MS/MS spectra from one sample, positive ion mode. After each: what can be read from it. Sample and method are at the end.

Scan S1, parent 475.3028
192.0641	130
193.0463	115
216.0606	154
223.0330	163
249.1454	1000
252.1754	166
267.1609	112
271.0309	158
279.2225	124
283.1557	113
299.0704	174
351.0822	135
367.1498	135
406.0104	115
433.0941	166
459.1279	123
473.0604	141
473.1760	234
Best ion formula, uncertain: C26H44NaO6+. Some main peaks are unassigned, so the spectrum may be mixed. tR 182 s.

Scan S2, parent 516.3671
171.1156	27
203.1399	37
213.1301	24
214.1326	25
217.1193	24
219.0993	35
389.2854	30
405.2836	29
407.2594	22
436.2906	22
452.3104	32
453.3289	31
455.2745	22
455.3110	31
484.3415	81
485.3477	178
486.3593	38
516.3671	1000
Mass differences fit CH4O to 484.3415. tR 245 s.

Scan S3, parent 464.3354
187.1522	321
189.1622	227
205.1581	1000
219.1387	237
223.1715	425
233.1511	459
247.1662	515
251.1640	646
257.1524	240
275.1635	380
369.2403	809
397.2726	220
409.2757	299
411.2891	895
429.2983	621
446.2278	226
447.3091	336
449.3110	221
Best ion formula, uncertain: C27H46NO5+. tR 275 s.

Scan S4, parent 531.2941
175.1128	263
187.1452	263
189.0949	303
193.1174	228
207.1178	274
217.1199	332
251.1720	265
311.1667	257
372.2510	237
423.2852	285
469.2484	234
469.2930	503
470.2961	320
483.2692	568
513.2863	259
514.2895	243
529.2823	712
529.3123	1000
No confident match or formula. tR 275 s.

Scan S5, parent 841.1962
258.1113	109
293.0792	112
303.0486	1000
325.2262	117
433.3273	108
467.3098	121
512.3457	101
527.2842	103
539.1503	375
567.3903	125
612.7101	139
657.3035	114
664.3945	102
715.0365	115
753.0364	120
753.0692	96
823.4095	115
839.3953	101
Best ion formula, uncertain: C43H37O18+. tR 328 s.

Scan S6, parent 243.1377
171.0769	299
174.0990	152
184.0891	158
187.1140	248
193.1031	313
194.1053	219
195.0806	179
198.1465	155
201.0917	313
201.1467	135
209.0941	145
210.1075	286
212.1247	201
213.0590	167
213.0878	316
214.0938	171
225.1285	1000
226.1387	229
The ion is C16H19O2+. Some main peaks are unassigned, so the spectrum may be mixed. tR 374 s.

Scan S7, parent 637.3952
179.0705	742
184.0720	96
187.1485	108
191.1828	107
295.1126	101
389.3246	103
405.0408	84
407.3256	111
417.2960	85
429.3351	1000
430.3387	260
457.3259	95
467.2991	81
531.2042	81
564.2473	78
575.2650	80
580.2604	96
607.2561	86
Best ion formula, uncertain: C35H57O10+. tR 412 s.
Peak formulas, by exact mass: m/z 467.2991 C26H43O7+ (loss of C9H14O3); m/z 429.3351 C28H45O3+; m/z 389.3246 C22H45O5+; m/z 295.1126 C22H15O+; m/z 187.1485 C14H19+; m/z 179.0705 C10H11O3+

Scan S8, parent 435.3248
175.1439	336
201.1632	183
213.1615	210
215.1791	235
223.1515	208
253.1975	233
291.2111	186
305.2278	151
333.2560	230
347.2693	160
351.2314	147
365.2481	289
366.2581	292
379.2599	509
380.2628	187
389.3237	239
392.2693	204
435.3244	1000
Best ion formula, uncertain: C30H43O2+. A better scan would help confirm this. tR 415 s.

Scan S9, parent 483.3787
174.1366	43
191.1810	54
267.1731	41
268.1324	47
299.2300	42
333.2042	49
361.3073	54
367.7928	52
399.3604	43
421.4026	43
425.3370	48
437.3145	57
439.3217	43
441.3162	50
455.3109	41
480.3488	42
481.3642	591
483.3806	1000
Candidate ion formulas, none certain: C27H51N2O5+ (score 0.11, explains 39%). tR 519 s.

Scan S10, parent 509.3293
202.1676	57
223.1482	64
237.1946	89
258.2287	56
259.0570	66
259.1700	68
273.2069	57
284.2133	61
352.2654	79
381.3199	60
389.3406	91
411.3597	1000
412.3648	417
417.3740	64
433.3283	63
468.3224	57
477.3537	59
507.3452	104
Best ion formula, uncertain: C29H49O5S+. tR 534 s.
Peak formulas, by exact mass: m/z 417.3740 C28H49O2+ (loss of CO3S); m/z 411.3597 C29H47O+ (loss of H2O4S); m/z 389.3406 C26H45O2+ (loss of C3H4O3S); m/z 381.3199 C24H45OS+ (loss of C5H4O4); m/z 273.2069 C15H29O4+; m/z 259.1700 C17H23O2+; m/z 223.1482 C17H19+

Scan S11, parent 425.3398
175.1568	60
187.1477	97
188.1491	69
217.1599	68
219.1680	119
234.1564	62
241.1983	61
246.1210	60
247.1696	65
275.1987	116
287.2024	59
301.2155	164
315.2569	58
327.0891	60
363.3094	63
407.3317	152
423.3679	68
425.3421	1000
Best ion formula, uncertain: C29H45O2+. tR 542 s.

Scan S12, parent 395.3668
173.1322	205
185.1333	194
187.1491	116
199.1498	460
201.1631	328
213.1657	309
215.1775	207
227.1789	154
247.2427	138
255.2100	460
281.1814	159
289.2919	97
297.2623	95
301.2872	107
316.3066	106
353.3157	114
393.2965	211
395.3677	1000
Best ion formula, uncertain: C29H47+. tR 557 s.

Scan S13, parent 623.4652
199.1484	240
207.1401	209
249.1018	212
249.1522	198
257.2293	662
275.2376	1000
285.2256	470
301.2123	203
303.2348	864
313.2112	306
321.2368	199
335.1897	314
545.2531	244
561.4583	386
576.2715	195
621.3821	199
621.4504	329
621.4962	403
Candidate ion formulas, none certain: C32H67N2O7S+ (score 0.08, explains 78%). tR 563 s.

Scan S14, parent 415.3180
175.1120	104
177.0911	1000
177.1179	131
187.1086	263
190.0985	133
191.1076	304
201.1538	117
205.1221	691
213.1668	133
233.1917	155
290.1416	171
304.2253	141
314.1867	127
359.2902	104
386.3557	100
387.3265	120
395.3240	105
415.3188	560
Best ion formula, uncertain: C25H44NaO3+. Another ion of the same compound would help confirm this. tR 584 s.
Peak formulas, by exact mass: m/z 415.3188 precursor; m/z 359.2902 C22H40NaO2+ (loss of C3H4O); m/z 205.1221 C13H17O2+; m/z 187.1086 C11H16NaO+; m/z 177.0911 C11H13O2+; m/z 175.1120 C12H15O+

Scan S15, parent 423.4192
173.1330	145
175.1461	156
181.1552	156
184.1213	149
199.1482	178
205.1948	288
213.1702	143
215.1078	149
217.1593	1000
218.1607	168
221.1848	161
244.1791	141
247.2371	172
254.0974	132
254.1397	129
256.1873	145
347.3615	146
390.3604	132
Candidate ion formulas, none certain: C28H55O2+ (score 0.21, explains 28%). tR 601 s.

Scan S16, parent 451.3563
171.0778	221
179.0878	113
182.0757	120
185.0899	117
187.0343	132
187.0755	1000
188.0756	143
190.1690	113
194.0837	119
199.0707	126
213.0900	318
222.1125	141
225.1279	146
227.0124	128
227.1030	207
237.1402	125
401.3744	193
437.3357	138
Best ion formula, uncertain: C31H47O2+. Some main peaks are unassigned, so the spectrum may be mixed. tR 605 s.

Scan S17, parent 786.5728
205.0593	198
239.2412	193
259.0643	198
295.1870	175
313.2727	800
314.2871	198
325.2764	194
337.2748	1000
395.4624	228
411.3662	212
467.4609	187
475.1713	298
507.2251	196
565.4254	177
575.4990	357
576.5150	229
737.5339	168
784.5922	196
Best ion formula, uncertain: C43H80NO11+. tR 628 s.

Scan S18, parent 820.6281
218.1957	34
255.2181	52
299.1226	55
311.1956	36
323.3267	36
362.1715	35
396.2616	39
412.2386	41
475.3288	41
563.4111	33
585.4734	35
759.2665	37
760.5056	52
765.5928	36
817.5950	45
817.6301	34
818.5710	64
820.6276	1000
The ion is C46H87NNaO9+. Another ion of the same compound would help confirm this. tR 674 s.

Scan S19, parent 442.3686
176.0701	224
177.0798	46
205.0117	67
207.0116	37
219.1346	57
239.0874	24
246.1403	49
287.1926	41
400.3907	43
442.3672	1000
Candidate ion formulas, none certain: C29H48NO2+ (score 0.09, explains 22%). tR 677 s.

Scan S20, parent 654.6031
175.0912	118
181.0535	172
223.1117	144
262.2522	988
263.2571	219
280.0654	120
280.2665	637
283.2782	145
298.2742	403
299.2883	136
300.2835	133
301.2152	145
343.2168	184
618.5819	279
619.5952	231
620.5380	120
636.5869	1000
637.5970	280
The ion is C40H80NO5+. tR 707 s.

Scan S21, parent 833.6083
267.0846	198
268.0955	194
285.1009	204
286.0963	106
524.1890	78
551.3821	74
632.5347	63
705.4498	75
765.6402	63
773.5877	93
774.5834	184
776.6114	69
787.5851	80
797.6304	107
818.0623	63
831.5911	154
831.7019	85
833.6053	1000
Mass differences fit HCl to 797.6304, C2H4O2 to 773.5877. tR 710 s.

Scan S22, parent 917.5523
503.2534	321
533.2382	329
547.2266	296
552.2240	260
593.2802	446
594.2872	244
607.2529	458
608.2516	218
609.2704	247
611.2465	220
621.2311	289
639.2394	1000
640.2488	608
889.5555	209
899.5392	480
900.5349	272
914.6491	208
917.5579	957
Mass differences fit H2O to 899.5392, CO to 889.5555. tR 718 s.

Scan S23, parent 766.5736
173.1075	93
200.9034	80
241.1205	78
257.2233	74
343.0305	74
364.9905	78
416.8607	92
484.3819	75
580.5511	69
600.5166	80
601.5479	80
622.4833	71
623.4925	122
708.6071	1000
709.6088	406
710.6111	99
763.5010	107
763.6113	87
Best ion formula, uncertain: C44H81NO7P+. Some main peaks are unassigned, so the spectrum may be mixed. tR 725 s.

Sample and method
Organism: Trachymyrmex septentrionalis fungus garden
Acquired on: maXis
Method: C18 reversed phase, ESI, maXis Q-TOF
Extract: dichloromethane/methanol
Material: fungus garden
Data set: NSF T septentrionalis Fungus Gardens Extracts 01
